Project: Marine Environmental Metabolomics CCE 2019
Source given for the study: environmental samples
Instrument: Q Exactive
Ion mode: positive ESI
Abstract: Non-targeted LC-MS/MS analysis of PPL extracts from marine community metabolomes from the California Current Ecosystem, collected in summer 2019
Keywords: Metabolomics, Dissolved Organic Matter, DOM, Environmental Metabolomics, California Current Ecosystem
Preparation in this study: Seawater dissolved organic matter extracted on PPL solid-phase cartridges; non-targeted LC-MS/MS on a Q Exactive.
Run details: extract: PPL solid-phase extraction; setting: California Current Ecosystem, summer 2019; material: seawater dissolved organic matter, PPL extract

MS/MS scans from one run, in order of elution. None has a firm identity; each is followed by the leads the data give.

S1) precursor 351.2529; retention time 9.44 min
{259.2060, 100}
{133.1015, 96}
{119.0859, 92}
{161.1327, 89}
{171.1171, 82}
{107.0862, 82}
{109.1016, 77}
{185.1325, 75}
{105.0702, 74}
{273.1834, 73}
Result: Main product ions: 259.2060 C18H27O+, 133.1015 C10H13+, 119.0859 C9H11+. Likely formula C21H34O4 ([M+H]+, ion C21H35O4+). Confidence 0.78.

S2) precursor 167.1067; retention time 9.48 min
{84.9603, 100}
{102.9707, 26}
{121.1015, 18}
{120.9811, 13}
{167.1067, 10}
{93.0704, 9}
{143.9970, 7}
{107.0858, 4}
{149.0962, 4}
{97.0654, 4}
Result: Main product ions: 121.1015 C9H13+, 93.0704 C7H9+. The ion is C10H15O2+. Much of the strong signal is not assigned to this ion.

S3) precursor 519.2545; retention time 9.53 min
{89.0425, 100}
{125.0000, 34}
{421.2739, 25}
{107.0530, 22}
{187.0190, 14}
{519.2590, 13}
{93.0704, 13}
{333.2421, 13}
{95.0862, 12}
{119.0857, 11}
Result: Main product ions: 125.0000 C2H6O4P+, 89.0425 C4H9S+. Best ion formula, uncertain: C25H44O7PS+. Confidence 0.70.

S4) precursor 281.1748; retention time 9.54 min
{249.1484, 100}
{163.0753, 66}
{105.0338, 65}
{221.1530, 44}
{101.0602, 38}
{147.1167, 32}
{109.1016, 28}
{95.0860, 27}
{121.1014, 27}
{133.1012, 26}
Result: Assigned ions: 163.0753 C10H11O2+, 147.1167 C11H15+, 109.1016 C8H13+, 105.0338 C7H5O+, 101.0602 C5H9O2+, 95.0860 C7H11+. The ion is C16H25O4+. Confidence 1.00.

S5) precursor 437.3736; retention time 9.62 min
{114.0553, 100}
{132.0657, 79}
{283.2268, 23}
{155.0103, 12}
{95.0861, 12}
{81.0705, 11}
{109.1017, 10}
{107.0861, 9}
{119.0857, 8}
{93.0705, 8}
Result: Candidate ion formulas, none certain: C26H49N2O3+ (78% of fragment height). If right, neutral C26H48N2O3, [M+H]+. Under C26H49N2O3+: fragments: 283.2268 C17H31O3+, 132.0657 C5H10NO3+, 114.0553 C5H8NO2+.

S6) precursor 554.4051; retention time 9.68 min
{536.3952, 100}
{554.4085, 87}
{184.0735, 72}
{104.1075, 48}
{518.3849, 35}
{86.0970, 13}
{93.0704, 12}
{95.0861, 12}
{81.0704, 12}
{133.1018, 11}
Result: Mass differences fit 2 H2O to 518.3849. Low-mass fragments fit 133.1018 C10H13+, 104.1075 C5H14NO+, 95.0861 C7H11+, 93.0704 C7H9+, 86.0970 C5H12N+, 81.0704 C6H9+. Commonly read as 104.1075 (choline), though other structures fit.

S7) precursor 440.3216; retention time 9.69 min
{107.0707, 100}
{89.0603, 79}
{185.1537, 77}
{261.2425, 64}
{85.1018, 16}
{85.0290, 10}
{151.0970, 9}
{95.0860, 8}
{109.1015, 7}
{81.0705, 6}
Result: Best ion formula, uncertain: C21H46NO8+. This spectrum alone may not be enough to confirm it. Confidence 0.75.

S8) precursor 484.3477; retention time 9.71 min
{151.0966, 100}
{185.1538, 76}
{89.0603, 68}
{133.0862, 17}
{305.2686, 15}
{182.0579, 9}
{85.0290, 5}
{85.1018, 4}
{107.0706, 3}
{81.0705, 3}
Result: Main product ions: 185.1538 C11H21O2+, 151.0966 C6H15O4+, 89.0603 C4H9O2+. Tentatively CCCCCCCCCCCOCCOCCOCCOC1OC(CO)C(O)C(O)C1O or a related isomer (C23H46O9, [M+NH4]+). Confidence 0.53.
Chance of each structure for C23H46O9 [M+NH4]+: CCCCCCCCCCCOCCOCCOCCOC1OC(CO)C(O)C(O)C1O (0.53); something else (0.47)

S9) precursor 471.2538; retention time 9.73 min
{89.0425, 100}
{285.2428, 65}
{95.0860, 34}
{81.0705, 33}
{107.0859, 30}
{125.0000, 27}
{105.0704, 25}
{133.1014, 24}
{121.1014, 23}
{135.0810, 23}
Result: Low-mass fragments fit 135.0810 C9H11O+, 133.1014 C10H13+, 121.1014 C9H13+, 107.0859 C8H11+, 105.0704 C8H9+, 95.0860 C7H11+, 81.0705 C6H9+.

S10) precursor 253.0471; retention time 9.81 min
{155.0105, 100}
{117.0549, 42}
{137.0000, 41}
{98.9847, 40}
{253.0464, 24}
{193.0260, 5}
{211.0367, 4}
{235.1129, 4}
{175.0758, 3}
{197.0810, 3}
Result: Candidate ion formulas, none certain: C8H14O7P+ (70% of fragment height); C13H10NaO4+ (63% of fragment height). If right, neutral C8H13O7P, [M+H]+. Under C8H14O7P+: fragment formulas: 155.0105 C3H8O5P+, 137.0000 C3H6O4P+, 117.0549 C5H9O3+.

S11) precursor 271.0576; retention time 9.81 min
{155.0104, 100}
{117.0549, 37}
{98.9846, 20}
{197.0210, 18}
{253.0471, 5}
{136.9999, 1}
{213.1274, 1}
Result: Best ion formula, uncertain: C13H12NaO5+. May be an in-source fragment. Confidence 0.72.

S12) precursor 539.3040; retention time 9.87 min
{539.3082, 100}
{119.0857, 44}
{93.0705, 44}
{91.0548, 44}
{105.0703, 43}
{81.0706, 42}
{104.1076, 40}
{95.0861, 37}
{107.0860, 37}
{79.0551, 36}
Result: Low-mass fragments fit 119.0857 C9H11+, 107.0860 C8H11+, 105.0703 C8H9+, 104.1076 C5H14NO+, 95.0861 C7H11+, 93.0705 C7H9+, 91.0548 C7H7+, 81.0706 C6H9+. Commonly read as 104.1076 (choline), 91.0548 (benzyl or tropylium), though other structures fit.

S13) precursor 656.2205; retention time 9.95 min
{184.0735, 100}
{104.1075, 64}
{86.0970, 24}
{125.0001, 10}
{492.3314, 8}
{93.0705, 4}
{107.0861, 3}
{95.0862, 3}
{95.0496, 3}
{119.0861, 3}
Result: Low-mass fragments fit 104.1075 C5H14NO+, 86.0970 C5H12N+. Commonly read as 104.1075 (choline), though other structures fit.

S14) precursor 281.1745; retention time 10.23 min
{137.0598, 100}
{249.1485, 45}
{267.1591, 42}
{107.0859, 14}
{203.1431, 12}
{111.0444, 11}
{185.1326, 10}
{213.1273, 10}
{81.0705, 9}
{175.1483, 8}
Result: Fragments: 249.1485 C15H21O3+, 137.0598 C8H9O2+. Likely formula C16H24O4 ([M+H]+, ion C16H25O4+). Confidence 0.86.

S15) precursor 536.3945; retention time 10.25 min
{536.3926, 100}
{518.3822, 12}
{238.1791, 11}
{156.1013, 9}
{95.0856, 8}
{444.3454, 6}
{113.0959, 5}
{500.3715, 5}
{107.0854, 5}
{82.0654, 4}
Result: Low-mass fragments fit 107.0854 C8H11+, 95.0856 C7H11+, 82.0654 C5H8N+.

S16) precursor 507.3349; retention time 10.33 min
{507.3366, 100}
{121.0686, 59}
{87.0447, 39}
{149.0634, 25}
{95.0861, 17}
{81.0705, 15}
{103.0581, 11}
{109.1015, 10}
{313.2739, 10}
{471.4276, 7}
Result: Candidate ion formulas, none certain: C26H51O7S+ (89% of fragment height). Low-mass fragments fit 109.1015 C8H13+, 95.0861 C7H11+, 87.0447 C4H7O2+, 81.0705 C6H9+.

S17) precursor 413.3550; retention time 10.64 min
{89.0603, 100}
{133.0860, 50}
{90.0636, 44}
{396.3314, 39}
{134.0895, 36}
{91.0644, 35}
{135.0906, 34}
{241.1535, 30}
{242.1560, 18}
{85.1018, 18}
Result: Low-mass fragments fit 133.0860 C6H13O3+, 89.0603 C4H9O2+, 85.1018 C6H13+. Commonly read as 133.0860 (polyethylene glycol unit), 89.0603 (polyethylene glycol unit), though other structures fit.

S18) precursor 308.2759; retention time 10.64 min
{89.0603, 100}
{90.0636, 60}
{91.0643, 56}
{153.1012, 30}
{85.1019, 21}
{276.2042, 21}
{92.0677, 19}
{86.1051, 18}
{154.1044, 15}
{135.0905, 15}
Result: Low-mass fragments fit 89.0603 C4H9O2+, 85.1019 C6H13+. Commonly read as 89.0603 (polyethylene glycol unit), though other structures fit.

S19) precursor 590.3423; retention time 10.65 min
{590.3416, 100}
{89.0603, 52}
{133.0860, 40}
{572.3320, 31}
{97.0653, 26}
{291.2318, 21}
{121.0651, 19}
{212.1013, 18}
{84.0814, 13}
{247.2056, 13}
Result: Low-mass fragments fit 133.0860 C6H13O3+, 121.0651 C8H9O+, 97.0653 C6H9O+, 89.0603 C4H9O2+, 84.0814 C5H10N+. Commonly read as 133.0860 (polyethylene glycol unit), 89.0603 (polyethylene glycol unit), 84.0814 (lysine or pipecolate immonium), though other structures fit.

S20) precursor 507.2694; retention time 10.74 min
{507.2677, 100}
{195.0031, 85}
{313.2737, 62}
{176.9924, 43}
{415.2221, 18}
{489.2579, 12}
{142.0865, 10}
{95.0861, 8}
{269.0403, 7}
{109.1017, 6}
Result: Low-mass fragments fit 142.0865 C7H12NO2+, 109.1017 C8H13+, 95.0861 C7H11+.

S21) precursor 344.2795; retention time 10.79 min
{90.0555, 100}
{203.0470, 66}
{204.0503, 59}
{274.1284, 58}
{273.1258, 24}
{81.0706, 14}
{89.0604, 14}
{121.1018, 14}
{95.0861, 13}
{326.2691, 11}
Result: Main product ions: 121.1018 C9H13+, 95.0861 C7H11+, 90.0555 C3H8NO2+, 81.0706 C6H9+. Best ion formula, uncertain: C19H38NO4+. Much of the strong signal is not assigned to this ion.

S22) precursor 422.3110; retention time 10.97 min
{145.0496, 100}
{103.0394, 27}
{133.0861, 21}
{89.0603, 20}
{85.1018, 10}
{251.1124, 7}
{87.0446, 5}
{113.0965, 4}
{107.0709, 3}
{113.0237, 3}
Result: Best ion formula, uncertain: C21H44NO7+. Another ion of the same compound would help confirm this. Confidence 0.74.

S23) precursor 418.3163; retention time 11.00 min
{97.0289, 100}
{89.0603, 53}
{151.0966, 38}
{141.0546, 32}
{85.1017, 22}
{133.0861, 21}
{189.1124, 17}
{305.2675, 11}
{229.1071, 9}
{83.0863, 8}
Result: Peaks explained: 151.0966 C6H15O4+, 141.0546 C7H9O3+, 97.0289 C5H5O2+, 85.1017 C6H13+. Likely formula C22H40O6 ([M+NH4]+, ion C22H44NO6+). Confidence 0.86.

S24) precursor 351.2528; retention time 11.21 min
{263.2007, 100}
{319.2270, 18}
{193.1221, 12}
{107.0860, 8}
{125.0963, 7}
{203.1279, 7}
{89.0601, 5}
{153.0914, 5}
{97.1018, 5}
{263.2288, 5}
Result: Main product ions: 319.2270 C20H31O3+, 263.2007 C17H27O2+, 203.1279 C10H19O4+, 193.1221 C12H17O2+, 125.0963 C8H13O+, 107.0860 C8H11+. Likely formula C21H34O4 ([M+H]+, ion C21H35O4+). Confidence 0.83.

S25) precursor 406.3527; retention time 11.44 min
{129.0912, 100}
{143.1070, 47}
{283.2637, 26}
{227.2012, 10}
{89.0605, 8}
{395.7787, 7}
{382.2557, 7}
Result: Fragments: 143.1070 C8H15O2+, 129.0912 C7H13O2+. Best ion formula, uncertain: C22H48NO5+. Confidence 0.56.
Chance of each structure for C22H44O5 [M+NH4]+: 2-[2-(2-decoxyethoxy)ethoxy]ethyl hexanoate, CCCCCCCCCCOCCOCCOCCOC(=O)CCCCC (0.11); something else (0.89)

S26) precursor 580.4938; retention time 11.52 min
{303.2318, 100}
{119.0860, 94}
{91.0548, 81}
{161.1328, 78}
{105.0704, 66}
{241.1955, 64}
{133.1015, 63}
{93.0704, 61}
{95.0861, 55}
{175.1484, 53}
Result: Assigned ions: 119.0860 C9H11+, 91.0548 C7H7+. Likely formula C35H62O5 ([M+NH4]+, ion C35H66NO5+). Confidence 0.76.
Chance of each structure for C35H62O5 [M+NH4]+: CCC=CCC=CCC=CCC=CCCCCC(=O)OCCOCCOCCOCCCCCCCCCCC (in silico) (0.16); something else (0.84)

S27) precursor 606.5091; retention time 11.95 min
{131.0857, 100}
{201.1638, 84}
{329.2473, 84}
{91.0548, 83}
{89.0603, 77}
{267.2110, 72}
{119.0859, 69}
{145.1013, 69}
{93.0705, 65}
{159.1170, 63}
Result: Fragment formulas: 201.1638 C15H21+, 131.0857 C10H11+. Best ion formula, uncertain: C37H68NO5+. Confidence 0.65.

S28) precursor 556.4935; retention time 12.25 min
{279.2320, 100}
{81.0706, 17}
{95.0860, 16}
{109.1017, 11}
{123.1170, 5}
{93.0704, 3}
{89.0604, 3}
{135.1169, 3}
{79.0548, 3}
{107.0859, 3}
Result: Main product ions: 279.2320 C18H31O2+, 95.0860 C7H11+, 81.0706 C6H9+. Likely formula C33H62O5 ([M+NH4]+, ion C33H66NO5+). Confidence 0.76.

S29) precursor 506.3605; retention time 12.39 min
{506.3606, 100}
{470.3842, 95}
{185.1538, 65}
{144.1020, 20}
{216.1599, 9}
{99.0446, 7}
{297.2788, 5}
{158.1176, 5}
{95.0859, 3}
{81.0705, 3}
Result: Low-mass fragments fit 144.1020 C7H14NO2+, 99.0446 C5H7O2+.

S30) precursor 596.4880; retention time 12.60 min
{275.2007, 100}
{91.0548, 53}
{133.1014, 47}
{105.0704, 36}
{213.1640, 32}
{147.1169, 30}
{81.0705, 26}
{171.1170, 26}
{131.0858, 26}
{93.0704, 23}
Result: Assigned ions: 275.2007 C18H27O2+, 213.1640 C16H21+, 147.1169 C11H15+, 133.1014 C10H13+, 105.0704 C8H9+, 91.0548 C7H7+. Likely formula C35H62O6 ([M+NH4]+, ion C35H66NO6+). Confidence 0.78.

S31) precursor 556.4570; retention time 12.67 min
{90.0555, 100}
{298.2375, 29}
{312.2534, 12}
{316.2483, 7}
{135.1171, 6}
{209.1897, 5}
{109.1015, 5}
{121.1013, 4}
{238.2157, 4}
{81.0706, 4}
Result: Assigned ions: 209.1897 C14H25O+, 135.1171 C10H15+, 121.1013 C9H13+, 109.1015 C8H13+, 90.0555 C3H8NO2+, 81.0706 C6H9+. Likely formula C32H61NO6 ([M+H]+, ion C32H62NO6+). Class: Carboxylic acids and derivatives. Confidence 0.87.

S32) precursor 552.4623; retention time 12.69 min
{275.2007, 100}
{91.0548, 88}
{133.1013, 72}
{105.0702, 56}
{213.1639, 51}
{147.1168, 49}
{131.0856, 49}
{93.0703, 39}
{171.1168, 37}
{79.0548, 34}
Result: Main product ions: 275.2007 C18H27O2+, 213.1639 C16H21+, 147.1168 C11H15+, 133.1013 C10H13+, 105.0702 C8H9+, 91.0548 C7H7+. Likely formula C33H58O5 ([M+NH4]+, ion C33H62NO5+). Confidence 0.76.

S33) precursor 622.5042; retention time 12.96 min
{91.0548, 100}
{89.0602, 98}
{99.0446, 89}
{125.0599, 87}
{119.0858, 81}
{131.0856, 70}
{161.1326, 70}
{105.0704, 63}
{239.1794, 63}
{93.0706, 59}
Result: Low-mass fragments fit 161.1326 C12H17+, 131.0856 C10H11+, 125.0599 C7H9O2+, 119.0858 C9H11+, 105.0704 C8H9+, 99.0446 C5H7O2+, 91.0548 C7H7+, 89.0602 C4H9O2+. Commonly read as 91.0548 (benzyl or tropylium), 89.0602 (polyethylene glycol unit), though other structures fit.

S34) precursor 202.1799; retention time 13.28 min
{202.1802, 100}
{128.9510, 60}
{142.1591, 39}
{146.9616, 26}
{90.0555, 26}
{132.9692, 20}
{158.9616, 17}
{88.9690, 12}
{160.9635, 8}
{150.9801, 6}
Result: Fragments: 142.1591 C9H20N+, 90.0555 C3H8NO2+. Likely formula C11H23NO2 ([M+H]+, ion C11H24NO2+).
